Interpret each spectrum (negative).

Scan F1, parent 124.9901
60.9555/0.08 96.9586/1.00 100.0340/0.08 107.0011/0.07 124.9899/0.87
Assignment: Likely inorganic or metal-containing ion. Confidence 0.65. Eluted at 35.0 min. CE 21.5.

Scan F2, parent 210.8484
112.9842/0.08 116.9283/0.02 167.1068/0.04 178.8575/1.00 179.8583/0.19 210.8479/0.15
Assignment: Likely inorganic or metal-containing ion. Confidence 0.80. Eluted at 35.0 min. CE 21.5.

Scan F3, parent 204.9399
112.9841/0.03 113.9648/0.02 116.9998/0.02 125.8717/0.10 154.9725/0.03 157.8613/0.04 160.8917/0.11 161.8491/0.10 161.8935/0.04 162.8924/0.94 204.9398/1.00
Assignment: Likely inorganic or metal-containing ion. Confidence 0.80. Eluted at 35.1 min. CE 21.5.

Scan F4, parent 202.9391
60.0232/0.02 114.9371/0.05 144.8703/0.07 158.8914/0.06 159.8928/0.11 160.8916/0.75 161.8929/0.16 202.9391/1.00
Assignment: Likely inorganic or metal-containing ion. Confidence 0.80. Eluted at 35.1 min. CE 21.5.

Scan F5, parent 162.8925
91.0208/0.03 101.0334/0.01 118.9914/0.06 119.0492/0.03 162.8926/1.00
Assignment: Likely inorganic or metal-containing ion. A better scan would help confirm this. Confidence 0.78. The spectrum may be mixed. Eluted at 35.1 min. CE 21.5.

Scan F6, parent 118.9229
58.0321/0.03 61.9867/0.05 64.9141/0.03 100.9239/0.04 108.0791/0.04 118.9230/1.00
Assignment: Likely inorganic or metal-containing ion. Confidence 0.65. The spectrum may be mixed. Eluted at 35.0 min. CE 21.5.

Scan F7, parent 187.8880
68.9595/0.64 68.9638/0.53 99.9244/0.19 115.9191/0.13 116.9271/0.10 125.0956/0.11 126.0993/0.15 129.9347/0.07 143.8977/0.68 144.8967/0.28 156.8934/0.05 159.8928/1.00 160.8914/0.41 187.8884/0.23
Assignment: Likely inorganic or metal-containing ion. Confidence 0.80. Eluted at 35.0 min. CE 21.5.

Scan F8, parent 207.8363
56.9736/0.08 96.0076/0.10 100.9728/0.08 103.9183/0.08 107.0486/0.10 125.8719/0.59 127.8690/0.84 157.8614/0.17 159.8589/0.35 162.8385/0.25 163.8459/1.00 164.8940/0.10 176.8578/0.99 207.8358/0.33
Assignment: Likely inorganic or metal-containing ion. Confidence 0.80. The spectrum may be mixed. Eluted at 35.1 min. CE 21.5.

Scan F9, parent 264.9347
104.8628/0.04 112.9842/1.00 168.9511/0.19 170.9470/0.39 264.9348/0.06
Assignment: Likely inorganic or metal-containing ion. Confidence 0.80. Eluted at 35.1 min. CE 21.5.

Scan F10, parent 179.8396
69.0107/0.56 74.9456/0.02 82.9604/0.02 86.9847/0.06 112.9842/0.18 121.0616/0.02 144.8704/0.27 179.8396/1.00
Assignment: Likely inorganic or metal-containing ion. Confidence 0.80. Eluted at 35.0 min. CE 21.5.

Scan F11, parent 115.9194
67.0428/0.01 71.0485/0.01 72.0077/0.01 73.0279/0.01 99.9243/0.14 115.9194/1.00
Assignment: Likely inorganic or metal-containing ion. A better scan would help confirm this. Confidence 0.78. Eluted at 35.1 min. CE 21.5.

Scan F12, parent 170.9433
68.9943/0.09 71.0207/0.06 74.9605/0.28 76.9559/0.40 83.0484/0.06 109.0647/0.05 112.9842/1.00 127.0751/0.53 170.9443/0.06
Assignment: Likely inorganic or metal-containing ion. Confidence 0.80. The spectrum may be mixed. Eluted at 35.0 min. CE 21.5.

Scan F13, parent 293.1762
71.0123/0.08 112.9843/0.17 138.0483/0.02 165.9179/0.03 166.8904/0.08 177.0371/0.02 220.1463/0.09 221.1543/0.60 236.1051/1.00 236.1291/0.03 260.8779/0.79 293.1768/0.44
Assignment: Ion C17H25O4-, likely [M-H]- of C17H26O4; structure open. A better scan would help confirm this. Confidence 0.86. Eluted at 35.0 min. CE 21.5.
Fragment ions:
  293.1768 C17H25O4- (precursor)
  236.1051 C13H16O4-•
  221.1543 C14H21O2- loss of C3H4O2

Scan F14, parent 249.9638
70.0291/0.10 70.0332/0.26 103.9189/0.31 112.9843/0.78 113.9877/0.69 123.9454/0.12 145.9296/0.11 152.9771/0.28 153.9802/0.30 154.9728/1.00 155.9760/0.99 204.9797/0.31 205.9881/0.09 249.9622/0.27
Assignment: Likely inorganic or metal-containing ion. Confidence 0.80. The spectrum may be mixed. Eluted at 35.0 min. CE 21.5.

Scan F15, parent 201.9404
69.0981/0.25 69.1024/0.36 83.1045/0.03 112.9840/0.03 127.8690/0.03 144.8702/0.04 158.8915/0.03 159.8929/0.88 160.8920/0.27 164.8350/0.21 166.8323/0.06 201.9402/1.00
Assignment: Likely inorganic or metal-containing ion. Confidence 0.80. Eluted at 34.9 min. CE 21.5.

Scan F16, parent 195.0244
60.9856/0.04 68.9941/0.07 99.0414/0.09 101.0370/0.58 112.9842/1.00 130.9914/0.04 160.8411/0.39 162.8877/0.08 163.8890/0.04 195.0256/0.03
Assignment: Likely inorganic or metal-containing ion. Confidence 0.80. Eluted at 35.0 min. CE 21.5.

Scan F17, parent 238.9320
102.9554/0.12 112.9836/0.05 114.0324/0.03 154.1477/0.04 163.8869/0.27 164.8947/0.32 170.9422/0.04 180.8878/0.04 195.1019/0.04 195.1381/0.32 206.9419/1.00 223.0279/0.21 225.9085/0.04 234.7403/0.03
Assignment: Likely inorganic or metal-containing ion. Confidence 0.80. Eluted at 35.0 min. CE 21.5.

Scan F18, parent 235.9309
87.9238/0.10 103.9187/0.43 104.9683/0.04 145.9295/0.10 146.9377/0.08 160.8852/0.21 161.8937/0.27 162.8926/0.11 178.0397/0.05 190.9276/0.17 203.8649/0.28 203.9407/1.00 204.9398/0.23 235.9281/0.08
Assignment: Likely inorganic or metal-containing ion. Confidence 0.80. The spectrum may be mixed. Eluted at 35.1 min. CE 21.5.

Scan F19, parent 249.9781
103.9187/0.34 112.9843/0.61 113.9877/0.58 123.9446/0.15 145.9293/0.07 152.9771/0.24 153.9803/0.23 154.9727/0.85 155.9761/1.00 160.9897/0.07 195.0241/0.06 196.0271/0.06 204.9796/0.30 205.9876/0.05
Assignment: Likely inorganic or metal-containing ion. Confidence 0.80. The spectrum may be mixed. Eluted at 35.0 min. CE 21.5.

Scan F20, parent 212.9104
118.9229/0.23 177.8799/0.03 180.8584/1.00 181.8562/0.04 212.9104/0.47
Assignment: Likely inorganic or metal-containing ion. Confidence 0.80. The spectrum may be mixed. Eluted at 34.9 min. CE 21.5.

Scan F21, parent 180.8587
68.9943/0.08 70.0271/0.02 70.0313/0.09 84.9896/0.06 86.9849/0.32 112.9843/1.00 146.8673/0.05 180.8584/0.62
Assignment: Likely inorganic or metal-containing ion. Confidence 0.80. The spectrum may be mixed. Eluted at 34.9 min. CE 21.5.

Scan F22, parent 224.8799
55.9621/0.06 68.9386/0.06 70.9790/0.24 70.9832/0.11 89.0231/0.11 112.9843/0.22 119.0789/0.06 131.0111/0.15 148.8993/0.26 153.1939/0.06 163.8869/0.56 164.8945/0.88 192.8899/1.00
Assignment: Likely inorganic or metal-containing ion. Confidence 0.80. Eluted at 34.9 min. CE 21.5.

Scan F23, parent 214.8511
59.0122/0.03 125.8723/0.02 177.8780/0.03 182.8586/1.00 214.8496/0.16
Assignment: Likely inorganic or metal-containing ion. A better scan would help confirm this. Confidence 0.78. The spectrum may be mixed. Eluted at 35.1 min. CE 21.5.

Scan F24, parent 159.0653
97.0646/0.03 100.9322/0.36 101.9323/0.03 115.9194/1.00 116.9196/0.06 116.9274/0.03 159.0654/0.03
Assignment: Likely inorganic or metal-containing ion. Confidence 0.80. The spectrum may be mixed. Eluted at 35.1 min. CE 21.5.

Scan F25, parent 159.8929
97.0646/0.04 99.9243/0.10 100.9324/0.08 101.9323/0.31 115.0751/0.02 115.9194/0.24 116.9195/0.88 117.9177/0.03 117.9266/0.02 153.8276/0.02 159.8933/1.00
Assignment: Likely inorganic or metal-containing ion. Confidence 0.80. The spectrum may be mixed. Eluted at 34.9 min. CE 21.5.

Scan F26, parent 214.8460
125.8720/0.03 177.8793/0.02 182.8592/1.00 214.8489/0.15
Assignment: Likely inorganic or metal-containing ion. Confidence 0.65. The spectrum may be mixed. Eluted at 35.1 min. CE 21.5.

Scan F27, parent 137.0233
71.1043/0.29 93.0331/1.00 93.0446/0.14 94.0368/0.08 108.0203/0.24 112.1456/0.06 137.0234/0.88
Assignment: Likely inorganic or metal-containing ion. A better scan would help confirm this. Confidence 0.78. Eluted at 35.1 min. CE 21.5.

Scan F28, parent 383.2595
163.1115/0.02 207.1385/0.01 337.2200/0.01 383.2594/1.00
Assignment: Ion formula C25H35O3-; adduct and structure open. A better scan would help confirm this. Eluted at 35.1 min. CE 21.5.

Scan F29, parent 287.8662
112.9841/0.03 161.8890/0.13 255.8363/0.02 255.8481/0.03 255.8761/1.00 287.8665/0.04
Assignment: Likely inorganic or metal-containing ion. A better scan would help confirm this. Confidence 0.78. Eluted at 35.0 min. CE 21.5.

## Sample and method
Organism or sample type: Solanum lycopersicum
MS platform: Thermo Q Exactive Plus Orbitrap
Study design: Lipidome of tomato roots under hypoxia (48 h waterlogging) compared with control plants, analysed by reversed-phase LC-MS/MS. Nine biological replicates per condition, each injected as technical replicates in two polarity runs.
Sample metadata: material: roots; strain: Moneymaker; method: C30 reversed phase, negative mode; extract: isopropanol/chloroform/methanol lipid extraction; treatment: control (no waterlogging)
Study: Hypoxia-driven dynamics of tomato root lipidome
